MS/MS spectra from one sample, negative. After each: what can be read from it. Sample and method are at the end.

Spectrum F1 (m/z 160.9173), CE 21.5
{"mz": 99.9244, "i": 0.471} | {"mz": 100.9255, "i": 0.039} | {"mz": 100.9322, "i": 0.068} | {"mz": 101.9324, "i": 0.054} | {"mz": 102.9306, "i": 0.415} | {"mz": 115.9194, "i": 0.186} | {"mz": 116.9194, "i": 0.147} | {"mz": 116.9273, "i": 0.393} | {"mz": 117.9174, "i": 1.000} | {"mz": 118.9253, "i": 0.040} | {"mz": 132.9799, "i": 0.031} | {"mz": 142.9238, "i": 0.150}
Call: Reads as inorganic or metal-containing ion. (p = 0.80) The spectrum may be mixed. Retention 7.0 min.

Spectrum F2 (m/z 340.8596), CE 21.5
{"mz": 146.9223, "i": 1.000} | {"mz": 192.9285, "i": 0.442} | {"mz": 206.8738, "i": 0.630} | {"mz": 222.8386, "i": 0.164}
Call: Reads as inorganic or metal-containing ion. (p = 0.80). Retention 7.0 min.

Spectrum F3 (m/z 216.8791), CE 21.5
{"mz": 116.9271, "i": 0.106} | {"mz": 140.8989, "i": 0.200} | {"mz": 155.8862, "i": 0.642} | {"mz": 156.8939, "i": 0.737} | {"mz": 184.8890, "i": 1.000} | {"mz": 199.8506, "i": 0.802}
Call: Reads as inorganic or metal-containing ion. (p = 0.80) The spectrum may be mixed. Retention 7.0 min.

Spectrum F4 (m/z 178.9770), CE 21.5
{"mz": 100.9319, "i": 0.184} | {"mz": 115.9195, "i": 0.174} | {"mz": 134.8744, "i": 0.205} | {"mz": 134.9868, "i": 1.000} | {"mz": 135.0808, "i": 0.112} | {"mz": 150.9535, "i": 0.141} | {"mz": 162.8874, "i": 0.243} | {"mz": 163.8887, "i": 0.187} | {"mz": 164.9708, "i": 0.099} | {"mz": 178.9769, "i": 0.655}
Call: Reads as inorganic or metal-containing ion. (p = 0.80). Retention 7.0 min.

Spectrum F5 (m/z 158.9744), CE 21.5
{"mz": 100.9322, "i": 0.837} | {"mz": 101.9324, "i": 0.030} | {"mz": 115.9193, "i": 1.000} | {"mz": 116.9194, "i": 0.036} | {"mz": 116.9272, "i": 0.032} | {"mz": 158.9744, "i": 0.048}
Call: Reads as inorganic or metal-containing ion. (p = 0.80). Retention 7.0 min.

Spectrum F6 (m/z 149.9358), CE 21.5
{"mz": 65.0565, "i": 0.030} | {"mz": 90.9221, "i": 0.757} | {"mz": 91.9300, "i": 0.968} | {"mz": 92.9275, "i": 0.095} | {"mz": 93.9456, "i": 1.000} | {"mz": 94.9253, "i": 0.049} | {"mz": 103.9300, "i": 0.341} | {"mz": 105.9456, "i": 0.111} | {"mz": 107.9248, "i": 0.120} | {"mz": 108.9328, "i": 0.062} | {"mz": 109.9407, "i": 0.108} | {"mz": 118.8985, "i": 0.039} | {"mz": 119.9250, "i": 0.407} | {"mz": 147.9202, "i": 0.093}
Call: Reads as inorganic or metal-containing ion. (p = 0.80). Retention 7.0 min.

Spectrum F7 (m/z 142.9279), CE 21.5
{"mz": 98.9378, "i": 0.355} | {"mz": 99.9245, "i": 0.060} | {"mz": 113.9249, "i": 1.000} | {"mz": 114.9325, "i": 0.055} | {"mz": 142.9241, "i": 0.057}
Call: Reads as inorganic or metal-containing ion. (p = 0.80). Retention 7.0 min.

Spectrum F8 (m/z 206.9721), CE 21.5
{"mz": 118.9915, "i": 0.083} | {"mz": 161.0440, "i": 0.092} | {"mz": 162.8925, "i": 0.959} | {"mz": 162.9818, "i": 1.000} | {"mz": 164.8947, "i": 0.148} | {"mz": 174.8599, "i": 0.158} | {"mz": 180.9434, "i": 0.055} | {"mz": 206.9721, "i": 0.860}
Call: Reads as inorganic or metal-containing ion. (p = 0.80) The spectrum may be mixed. Retention 7.0 min.

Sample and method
Source: Solanum lycopersicum
Instrument: Thermo Q Exactive Plus Orbitrap
Study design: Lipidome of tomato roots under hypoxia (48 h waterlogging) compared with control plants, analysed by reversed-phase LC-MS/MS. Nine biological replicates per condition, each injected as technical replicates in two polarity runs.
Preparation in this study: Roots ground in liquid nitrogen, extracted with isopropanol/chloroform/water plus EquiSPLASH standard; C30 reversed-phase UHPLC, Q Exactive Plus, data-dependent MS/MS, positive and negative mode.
Sample metadata: extract: isopropanol/chloroform/methanol lipid extraction; method: C30 reversed phase, negative mode; treatment: control (no waterlogging); material: roots; strain: Moneymaker
Study: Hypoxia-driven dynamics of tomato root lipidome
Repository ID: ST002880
